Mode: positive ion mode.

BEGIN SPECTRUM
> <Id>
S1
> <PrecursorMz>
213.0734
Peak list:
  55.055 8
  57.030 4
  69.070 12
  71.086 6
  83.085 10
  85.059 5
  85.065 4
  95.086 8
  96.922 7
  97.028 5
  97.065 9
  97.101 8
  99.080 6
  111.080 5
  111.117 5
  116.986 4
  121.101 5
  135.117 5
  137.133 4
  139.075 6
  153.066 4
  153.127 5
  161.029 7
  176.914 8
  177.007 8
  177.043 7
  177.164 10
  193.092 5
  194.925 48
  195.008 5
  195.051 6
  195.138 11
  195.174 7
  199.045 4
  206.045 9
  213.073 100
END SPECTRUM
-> Ion formula probably C8H14NaO5+. A better scan would help confirm this. RT 6.0 min.

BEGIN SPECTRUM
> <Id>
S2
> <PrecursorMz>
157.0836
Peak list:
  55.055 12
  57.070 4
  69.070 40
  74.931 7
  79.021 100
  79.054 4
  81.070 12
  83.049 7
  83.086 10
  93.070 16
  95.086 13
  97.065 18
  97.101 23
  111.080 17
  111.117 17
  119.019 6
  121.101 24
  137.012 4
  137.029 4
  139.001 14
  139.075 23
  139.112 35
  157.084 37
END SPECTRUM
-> Ion C6H14NaO3+, likely [M+Na]+ of C6H14O3; structure open. Much of the strong signal is not assigned to this ion. RT 6.1 min.

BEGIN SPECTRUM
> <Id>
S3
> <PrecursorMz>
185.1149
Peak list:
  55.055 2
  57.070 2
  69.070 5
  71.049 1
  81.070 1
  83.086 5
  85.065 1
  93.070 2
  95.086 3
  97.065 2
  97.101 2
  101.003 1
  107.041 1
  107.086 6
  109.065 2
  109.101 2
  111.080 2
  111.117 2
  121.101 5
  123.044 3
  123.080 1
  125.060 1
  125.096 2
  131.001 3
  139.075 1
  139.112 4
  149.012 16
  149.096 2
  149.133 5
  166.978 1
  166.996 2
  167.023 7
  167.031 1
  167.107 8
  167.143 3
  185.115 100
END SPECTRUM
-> Ion formula probably C8H18NaO3+. A better scan would help confirm this. RT 6.1 min.

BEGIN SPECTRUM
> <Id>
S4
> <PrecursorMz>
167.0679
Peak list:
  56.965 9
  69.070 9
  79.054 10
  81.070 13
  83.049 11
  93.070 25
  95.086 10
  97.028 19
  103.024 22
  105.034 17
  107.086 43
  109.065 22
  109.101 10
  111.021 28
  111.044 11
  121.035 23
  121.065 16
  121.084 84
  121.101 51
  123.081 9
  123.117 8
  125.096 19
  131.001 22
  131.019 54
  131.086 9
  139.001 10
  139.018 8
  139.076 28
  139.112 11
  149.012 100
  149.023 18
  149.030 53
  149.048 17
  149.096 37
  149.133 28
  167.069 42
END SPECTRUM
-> Ion formula probably C7H12NaO3+. Another ion of the same compound would help confirm this. RT 6.1 min.

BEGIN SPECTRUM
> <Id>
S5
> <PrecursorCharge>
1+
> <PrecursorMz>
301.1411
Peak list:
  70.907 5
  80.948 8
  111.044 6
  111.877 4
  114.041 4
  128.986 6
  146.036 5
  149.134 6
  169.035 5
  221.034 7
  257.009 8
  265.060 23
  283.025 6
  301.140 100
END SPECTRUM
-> Ion formula C16H22NaO4+; adduct and structure open. Another ion of the same compound would help confirm this. RT 6.1 min.

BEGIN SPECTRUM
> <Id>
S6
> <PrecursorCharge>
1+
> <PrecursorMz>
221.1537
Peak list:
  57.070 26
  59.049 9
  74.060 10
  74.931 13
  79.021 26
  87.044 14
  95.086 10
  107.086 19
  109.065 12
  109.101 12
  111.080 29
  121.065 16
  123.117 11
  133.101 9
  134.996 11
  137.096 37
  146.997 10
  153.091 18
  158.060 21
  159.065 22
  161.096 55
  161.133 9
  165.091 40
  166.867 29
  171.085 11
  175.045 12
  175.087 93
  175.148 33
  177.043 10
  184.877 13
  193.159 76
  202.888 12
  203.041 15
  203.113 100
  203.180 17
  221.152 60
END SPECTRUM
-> Mass differences fit CO to 193.159, CH2O2 to 175.148, C4H8 to 165.091, C5H8 to 153.091. Ion C14H21O2+, likely [M+H]+ of C14H20O2; structure open. RT 6.1 min.

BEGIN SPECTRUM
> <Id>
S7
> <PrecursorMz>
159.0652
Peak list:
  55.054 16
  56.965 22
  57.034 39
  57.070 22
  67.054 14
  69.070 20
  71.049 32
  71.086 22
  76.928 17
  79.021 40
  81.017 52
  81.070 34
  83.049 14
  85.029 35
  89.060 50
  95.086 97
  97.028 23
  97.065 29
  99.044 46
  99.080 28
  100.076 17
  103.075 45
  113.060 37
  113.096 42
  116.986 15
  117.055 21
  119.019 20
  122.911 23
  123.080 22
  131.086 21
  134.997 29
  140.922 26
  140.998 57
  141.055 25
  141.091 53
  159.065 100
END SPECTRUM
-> Mass differences fit H2O to 141.055, C2H2O to 117.055, CH2O2 to 113.060, C2H4O2 to 99.044. Ion C7H11O4+, likely [M+H]+ of C7H10O4; structure open. RT 6.1 min.

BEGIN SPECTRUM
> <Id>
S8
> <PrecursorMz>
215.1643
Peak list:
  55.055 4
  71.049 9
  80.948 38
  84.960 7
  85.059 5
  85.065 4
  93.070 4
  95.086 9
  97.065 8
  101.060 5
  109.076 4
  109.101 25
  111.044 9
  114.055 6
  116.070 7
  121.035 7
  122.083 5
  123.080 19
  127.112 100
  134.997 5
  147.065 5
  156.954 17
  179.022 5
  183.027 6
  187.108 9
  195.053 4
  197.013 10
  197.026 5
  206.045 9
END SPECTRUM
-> Ion formula probably C12H23O3+. RT 6.0 min.

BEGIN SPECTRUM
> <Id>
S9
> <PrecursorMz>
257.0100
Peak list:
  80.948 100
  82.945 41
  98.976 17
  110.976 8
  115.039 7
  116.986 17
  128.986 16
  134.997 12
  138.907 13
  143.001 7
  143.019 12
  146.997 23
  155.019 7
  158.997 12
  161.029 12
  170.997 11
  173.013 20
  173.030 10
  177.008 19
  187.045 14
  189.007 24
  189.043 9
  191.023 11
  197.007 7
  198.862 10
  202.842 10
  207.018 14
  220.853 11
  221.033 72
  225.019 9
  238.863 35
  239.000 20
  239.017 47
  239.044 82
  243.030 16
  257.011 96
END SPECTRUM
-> Mass differences fit H2O to 239.000, HCl to 221.033. Small ions: 115.039 C5H7O3+. No confident formula. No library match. RT 6.1 min.

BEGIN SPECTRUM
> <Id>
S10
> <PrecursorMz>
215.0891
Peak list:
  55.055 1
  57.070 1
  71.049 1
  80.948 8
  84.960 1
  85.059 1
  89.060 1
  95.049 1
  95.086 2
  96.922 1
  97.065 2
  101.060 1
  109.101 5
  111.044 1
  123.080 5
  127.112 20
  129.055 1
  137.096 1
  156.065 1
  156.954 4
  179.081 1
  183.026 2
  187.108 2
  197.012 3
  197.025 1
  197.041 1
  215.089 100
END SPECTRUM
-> Ion C8H16NaO5+, likely [M+Na]+ of C8H16O5; structure open. A better scan would help confirm this. RT 6.1 min.

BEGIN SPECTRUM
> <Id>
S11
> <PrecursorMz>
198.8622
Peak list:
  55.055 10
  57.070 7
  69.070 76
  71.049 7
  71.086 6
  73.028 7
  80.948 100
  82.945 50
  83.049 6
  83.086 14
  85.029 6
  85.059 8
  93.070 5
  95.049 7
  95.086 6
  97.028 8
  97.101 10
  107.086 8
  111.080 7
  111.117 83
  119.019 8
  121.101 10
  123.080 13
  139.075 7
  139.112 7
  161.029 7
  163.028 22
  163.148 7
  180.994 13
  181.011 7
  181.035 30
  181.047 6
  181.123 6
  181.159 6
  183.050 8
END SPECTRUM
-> No confident formula. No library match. RT 6.1 min.

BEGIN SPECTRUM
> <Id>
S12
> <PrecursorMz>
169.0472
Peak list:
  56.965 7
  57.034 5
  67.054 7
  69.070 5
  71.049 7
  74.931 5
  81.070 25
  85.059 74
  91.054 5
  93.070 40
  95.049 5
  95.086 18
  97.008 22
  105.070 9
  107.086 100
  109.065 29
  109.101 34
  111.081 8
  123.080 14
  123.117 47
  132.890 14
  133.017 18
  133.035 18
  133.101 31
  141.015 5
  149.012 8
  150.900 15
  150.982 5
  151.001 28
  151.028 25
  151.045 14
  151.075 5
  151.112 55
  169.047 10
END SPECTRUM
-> Assigned ions: 95.049 C6H7O+, 71.049 C4H7O+, 67.054 C5H7+. Ion formula probably C6H10NaO4+. Much of the strong signal is not assigned to this ion. RT 6.1 min.

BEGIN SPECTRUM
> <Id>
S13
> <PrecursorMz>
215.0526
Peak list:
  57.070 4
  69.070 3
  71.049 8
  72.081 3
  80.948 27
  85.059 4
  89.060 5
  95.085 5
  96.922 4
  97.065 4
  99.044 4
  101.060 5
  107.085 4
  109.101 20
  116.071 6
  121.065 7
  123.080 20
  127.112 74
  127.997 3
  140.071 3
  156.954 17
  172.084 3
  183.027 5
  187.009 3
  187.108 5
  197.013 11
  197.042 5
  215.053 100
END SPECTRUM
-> Ion formula probably C7H12NaO6+. RT 6.1 min.

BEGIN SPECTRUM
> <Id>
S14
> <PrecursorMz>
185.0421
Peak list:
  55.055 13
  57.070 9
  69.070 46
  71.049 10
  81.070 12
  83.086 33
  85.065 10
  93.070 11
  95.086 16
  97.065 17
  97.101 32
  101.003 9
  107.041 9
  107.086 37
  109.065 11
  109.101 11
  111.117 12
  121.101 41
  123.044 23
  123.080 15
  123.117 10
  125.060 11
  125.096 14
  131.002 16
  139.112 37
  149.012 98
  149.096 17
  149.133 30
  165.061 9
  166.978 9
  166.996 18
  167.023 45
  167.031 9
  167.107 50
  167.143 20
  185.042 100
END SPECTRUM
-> Fragments: 167.031 C6H8NaO4+, 71.049 C4H7O+, 57.070 C4H9+, 55.055 C4H7+. Ion formula C6H10NaO5+; adduct and structure open. RT 6.0 min.

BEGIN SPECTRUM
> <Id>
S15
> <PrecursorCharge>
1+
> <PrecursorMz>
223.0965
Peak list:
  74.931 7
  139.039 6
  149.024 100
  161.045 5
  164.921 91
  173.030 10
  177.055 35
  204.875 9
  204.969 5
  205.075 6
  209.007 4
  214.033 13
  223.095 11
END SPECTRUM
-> Mass differences fit C2H6O to 177.055. [M+H]+ of C12H14O4, probably Diethyl phthalate, CCOC(=O)c1ccccc1C(=O)OCC. RT 6.0 min.
Candidates for C12H14O4 [M+H]+, with the chance of each: Diethyl phthalate, CCOC(=O)c1ccccc1C(=O)OCC 0.77 | not listed 0.23

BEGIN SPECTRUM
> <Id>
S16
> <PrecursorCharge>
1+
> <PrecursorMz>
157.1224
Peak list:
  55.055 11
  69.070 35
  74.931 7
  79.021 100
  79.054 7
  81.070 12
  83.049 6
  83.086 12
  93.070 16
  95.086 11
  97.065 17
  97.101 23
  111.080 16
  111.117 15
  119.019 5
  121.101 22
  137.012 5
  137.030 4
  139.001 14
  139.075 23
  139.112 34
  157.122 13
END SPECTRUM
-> Mass differences fit H2O to 139.112, 2 H2O to 121.101, C2H6O to 111.080, C2H4O2 to 97.101. Ion C9H17O2+, likely [M+H]+ of C9H16O2; structure open. RT 6.1 min.
Candidates for C9H16O2 [M+H]+, with the chance of each: Delta-nonalactone, CCCCC1CCCC(=O)O1 0.10 | not listed 0.90

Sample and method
Listed for the study as a whole: Synechococcus, environmental samples
Mass spectrometer: Q Exactive HF
Preparation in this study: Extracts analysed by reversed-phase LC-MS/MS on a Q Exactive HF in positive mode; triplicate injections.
Method: positive mode LC-MS/MS, Q Exactive HF
Project: DOM Interlab-LCMS 2021 - Lab24
Keywords: InterLab Study, DOM
